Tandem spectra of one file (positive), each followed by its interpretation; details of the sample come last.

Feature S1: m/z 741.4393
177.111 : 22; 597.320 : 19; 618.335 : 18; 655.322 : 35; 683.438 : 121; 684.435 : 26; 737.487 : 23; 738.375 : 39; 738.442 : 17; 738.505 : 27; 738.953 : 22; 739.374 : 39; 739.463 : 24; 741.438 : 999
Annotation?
Tentative composition C37H66NaO13+. Another ion of the same compound would help confirm this. Retention time: 384 s.

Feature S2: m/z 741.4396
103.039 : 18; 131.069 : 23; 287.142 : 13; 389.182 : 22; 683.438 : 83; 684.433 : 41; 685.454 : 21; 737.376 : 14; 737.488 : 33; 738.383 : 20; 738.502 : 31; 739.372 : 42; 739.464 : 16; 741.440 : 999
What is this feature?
Tentative composition C37H66NaO13+. Another ion of the same compound would help confirm this. Retention time: 385 s.

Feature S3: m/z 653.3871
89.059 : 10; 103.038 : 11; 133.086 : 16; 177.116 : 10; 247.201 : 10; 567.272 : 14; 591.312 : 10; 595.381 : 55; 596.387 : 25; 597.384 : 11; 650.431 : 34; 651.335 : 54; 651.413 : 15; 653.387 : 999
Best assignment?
Composition C33H58NaO11+; not identified further. Another ion of the same compound would help confirm this. Retention time: 386 s.

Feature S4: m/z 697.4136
89.060 : 25 C4H9O2+; 121.063 : 17 C6H10NaO+; 133.086 : 23 C6H13O3+; 185.041 : 17 C6H10NaO5+; 291.230 : 13; 611.308 : 21; 612.305 : 17; 639.408 : 102; 640.409 : 23; 641.422 : 13; 694.919 : 20; 695.360 : 18; 695.425 : 15; 697.413 : 999 C35H62NaO12+ precursor
Identity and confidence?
Tentative composition C35H62NaO12+. Another ion of the same compound would help confirm this. (p = 0.80). Retention time: 386 s.

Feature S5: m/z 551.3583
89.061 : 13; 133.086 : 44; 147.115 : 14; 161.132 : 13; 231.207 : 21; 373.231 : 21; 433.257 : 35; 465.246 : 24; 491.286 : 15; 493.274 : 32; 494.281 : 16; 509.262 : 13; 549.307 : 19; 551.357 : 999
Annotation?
Tentative composition C31H51O8+. Retention time: 387 s.

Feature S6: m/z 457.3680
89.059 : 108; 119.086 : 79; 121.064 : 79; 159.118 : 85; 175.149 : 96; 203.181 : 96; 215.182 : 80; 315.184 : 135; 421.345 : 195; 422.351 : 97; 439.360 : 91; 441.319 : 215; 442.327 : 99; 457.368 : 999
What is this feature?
Composition C30H49O3+; not identified further. A better scan would help confirm this. Retention time: 390 s.

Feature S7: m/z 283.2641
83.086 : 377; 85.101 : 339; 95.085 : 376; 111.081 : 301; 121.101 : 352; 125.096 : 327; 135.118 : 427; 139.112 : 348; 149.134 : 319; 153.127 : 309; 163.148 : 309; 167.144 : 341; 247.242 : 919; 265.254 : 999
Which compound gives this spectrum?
Composition C18H35O2+; not identified further. Retention time: 390 s.

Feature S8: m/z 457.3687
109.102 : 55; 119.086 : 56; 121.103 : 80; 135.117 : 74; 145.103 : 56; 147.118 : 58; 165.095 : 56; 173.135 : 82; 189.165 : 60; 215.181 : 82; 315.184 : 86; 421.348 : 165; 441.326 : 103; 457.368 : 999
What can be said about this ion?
Composition C30H49O3+; not identified further. Retention time: 391 s.

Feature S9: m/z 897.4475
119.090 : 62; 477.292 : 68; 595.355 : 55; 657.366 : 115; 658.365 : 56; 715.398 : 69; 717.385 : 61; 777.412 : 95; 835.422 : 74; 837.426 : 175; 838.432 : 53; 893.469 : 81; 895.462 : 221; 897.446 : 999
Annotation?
Tentative composition C43H70NaO18+. A better scan would help confirm this. Retention time: 392 s.

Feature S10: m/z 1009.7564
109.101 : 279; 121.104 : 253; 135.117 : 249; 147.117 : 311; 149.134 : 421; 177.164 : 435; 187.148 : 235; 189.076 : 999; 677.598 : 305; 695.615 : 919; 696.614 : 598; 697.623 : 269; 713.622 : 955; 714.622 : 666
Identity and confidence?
Low-mass fragments fit 147.117 C11H15+, 135.117 C10H15+, 109.101 C8H13+. Retention time: 393 s.

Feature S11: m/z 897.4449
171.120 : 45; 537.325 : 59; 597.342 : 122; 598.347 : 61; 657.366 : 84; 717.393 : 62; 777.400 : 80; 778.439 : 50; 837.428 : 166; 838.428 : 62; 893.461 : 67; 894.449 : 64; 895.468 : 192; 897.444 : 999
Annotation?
Tentative composition C43H70NaO18+. A better scan would help confirm this. (p = 0.78). Retention time: 393 s.

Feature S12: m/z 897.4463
133.087 : 36; 199.159 : 29; 537.318 : 41 C31H46NaO6+; 538.327 : 30 C31H47NaO6+•; 597.344 : 66; 598.344 : 29 C33H51NaO8+•; 657.348 : 45; 777.406 : 81; 837.422 : 104 C41H66NaO16+ (loss of C2H4O2); 838.421 : 38; 893.457 : 73; 894.467 : 29; 895.470 : 147; 897.447 : 999 C43H70NaO18+ precursor
Identity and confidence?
Tentative composition C43H70NaO18+. A better scan would help confirm this. (p = 0.78). Retention time: 394 s.

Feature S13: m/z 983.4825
159.118 : 63; 563.319 : 52; 623.368 : 91; 683.387 : 72 C32H59O15+; 743.392 : 72; 744.402 : 52 C39H61NaO12+•; 803.421 : 86; 863.453 : 76; 923.455 : 192 C45H72NaO18+ (loss of C2H4O2); 924.469 : 140; 979.479 : 82; 980.497 : 72; 981.501 : 238; 983.486 : 999 C47H76NaO20+ precursor
What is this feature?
Tentative composition C47H76NaO20+. (p = 0.83). Retention time: 397 s.

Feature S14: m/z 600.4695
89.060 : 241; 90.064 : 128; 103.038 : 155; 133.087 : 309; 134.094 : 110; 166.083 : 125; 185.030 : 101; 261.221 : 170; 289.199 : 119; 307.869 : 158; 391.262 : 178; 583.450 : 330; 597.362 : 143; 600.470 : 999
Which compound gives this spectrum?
Tentative composition C30H66NO10+. Retention time: 397 s.

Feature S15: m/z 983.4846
313.210 : 45; 563.331 : 103 C33H48NaO6+; 623.348 : 94 C26H55O16+; 624.346 : 43; 630.879 : 41; 683.372 : 77; 743.401 : 55; 803.416 : 55 C41H64NaO14+ (loss of C6H12O6); 922.483 : 55 C46H75NaO17+•; 923.464 : 242; 979.484 : 69; 980.509 : 52; 981.504 : 211; 983.486 : 999 C47H76NaO20+ precursor
Best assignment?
Tentative composition C47H76NaO20+. (p = 0.56). Retention time: 399 s.

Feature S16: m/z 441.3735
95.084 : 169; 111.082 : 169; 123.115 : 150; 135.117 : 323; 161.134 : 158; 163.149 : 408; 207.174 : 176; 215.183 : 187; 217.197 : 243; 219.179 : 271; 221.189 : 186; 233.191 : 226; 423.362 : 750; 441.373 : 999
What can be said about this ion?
Composition C30H49O2+; not identified further. Retention time: 399 s.

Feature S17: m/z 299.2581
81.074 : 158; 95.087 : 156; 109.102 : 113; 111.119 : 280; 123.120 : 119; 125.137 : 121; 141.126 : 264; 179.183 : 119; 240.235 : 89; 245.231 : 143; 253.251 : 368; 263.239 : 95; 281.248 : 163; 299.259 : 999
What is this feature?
Composition C18H35O3+; not identified further. Retention time: 400 s.

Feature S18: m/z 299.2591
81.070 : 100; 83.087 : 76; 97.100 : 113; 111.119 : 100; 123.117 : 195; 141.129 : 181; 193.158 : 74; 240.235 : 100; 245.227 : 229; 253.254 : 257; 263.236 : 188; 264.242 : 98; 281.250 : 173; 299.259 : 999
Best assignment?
Composition C18H35O3+; not identified further. A better scan would help confirm this. Retention time: 401 s.

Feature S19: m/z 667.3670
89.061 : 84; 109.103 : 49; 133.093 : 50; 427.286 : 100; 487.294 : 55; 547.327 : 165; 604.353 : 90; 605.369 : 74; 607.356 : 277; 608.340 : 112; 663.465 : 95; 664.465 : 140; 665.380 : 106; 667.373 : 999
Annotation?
Not annotated. Retention time: 402 s.

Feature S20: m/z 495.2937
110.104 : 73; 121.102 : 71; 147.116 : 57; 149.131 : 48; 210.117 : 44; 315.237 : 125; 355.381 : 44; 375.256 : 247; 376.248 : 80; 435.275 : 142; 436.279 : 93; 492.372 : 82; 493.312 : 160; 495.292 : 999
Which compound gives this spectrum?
Tentative composition C25H44NaO8+. A better scan would help confirm this. Retention time: 402 s.

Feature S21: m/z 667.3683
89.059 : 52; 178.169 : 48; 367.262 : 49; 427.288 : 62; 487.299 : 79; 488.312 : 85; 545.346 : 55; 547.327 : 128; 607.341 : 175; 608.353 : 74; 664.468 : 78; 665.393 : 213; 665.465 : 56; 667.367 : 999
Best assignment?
Low-mass fragments fit 89.059 C4H9O2+. Often a marker: 89.059 (polyethylene glycol unit); isomers are possible. Retention time: 402 s.

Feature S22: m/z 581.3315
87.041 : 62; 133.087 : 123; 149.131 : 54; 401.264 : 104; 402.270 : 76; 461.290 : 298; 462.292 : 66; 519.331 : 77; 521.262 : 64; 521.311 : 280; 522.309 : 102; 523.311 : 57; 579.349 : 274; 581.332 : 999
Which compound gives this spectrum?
Tentative composition C29H50NaO10+. A better scan would help confirm this. Retention time: 402 s.

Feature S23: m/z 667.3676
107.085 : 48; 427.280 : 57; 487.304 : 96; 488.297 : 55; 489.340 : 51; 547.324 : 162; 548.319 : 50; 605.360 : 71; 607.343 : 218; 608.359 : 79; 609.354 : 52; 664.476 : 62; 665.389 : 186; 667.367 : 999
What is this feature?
Neutral losses: C2H4O2 to 607.343, C6H12O6 to 487.304. Low-mass fragments fit 107.085 C8H11+. Retention time: 403 s.

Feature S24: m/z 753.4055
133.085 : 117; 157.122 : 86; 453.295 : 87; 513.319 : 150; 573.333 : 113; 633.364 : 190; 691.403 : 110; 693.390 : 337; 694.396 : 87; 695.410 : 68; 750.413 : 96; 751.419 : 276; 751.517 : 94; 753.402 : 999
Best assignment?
Low-mass fragments fit 157.122 C9H17O2+. Retention time: 403 s.

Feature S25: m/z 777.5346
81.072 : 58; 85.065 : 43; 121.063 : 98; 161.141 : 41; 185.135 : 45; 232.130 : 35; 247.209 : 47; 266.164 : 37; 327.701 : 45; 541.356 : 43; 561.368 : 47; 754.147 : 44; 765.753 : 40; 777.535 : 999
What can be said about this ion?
Low-mass fragments fit 85.065 C5H9O+. Retention time: 405 s.

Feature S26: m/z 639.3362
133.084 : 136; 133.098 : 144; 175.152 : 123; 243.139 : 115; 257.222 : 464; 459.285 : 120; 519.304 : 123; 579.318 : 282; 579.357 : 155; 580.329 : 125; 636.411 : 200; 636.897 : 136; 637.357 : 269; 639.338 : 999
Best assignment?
Tentative composition C31H52NaO12+. A better scan would help confirm this. Retention time: 405 s.

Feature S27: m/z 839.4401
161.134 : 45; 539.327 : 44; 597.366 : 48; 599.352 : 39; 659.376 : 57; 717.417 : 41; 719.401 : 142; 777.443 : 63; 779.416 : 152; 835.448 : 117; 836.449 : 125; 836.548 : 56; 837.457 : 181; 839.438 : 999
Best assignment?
Tentative composition C41H68NaO16+. A better scan would help confirm this. Retention time: 406 s.

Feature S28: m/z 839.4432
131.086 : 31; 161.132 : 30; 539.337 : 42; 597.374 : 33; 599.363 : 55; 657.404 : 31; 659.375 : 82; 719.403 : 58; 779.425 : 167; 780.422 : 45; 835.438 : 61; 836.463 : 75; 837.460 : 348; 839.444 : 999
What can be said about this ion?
Tentative composition C41H68NaO16+. A better scan would help confirm this. Retention time: 407 s.

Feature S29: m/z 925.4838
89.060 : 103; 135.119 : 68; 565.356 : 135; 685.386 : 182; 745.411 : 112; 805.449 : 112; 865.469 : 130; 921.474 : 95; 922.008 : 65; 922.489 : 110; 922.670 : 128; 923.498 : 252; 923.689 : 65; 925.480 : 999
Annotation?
Low-mass fragments fit 89.060 C4H9O2+. Often a marker: 89.060 (polyethylene glycol unit); isomers are possible. Retention time: 407 s.

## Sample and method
Organism or sample type: Homo sapiens
Mass spectrometer: maXis impact HD
Extract: 90% ethanol-water
Method: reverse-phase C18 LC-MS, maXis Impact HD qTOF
Material: stool (fecal swab)
Title: American Gut Phase 1 - Metabolomics
Keywords: human, stool, fecal, metabolome
